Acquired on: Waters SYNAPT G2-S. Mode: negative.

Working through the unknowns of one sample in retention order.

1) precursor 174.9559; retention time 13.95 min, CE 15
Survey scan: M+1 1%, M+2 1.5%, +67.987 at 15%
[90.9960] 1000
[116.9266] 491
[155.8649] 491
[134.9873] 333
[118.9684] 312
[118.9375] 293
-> Likely inorganic or metal-containing ion. This scan alone may not settle the call. Confidence 0.77.

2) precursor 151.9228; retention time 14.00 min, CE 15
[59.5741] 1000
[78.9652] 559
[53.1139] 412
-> Likely inorganic or metal-containing ion. This scan alone may not settle the call. Confidence 0.76.

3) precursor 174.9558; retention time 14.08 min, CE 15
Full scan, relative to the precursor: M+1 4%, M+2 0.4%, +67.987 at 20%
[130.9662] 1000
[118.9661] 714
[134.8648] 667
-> Likely inorganic or metal-containing ion. This scan alone may not settle the call. Confidence 0.78.

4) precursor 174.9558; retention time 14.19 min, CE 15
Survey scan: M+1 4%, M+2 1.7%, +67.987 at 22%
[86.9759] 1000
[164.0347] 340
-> Likely inorganic or metal-containing ion. This scan alone may not settle the call. Confidence 0.78.

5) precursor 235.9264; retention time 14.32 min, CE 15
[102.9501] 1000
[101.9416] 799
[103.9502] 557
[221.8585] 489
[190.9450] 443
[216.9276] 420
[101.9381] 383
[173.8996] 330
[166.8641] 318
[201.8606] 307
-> Likely inorganic or metal-containing ion. This scan alone may not settle the call. Confidence 0.78.

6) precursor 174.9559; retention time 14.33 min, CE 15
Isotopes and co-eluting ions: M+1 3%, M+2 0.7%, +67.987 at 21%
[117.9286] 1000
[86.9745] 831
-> Likely inorganic or metal-containing ion. This scan alone may not settle the call. Confidence 0.78.

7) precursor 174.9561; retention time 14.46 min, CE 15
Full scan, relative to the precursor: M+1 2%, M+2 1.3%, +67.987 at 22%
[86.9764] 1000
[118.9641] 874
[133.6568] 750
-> Likely inorganic or metal-containing ion. This scan alone may not settle the call. Confidence 0.78.

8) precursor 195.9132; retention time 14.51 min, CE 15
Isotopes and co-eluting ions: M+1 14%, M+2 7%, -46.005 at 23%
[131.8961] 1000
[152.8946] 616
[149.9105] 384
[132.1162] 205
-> Likely inorganic or metal-containing ion. Confidence 0.80.
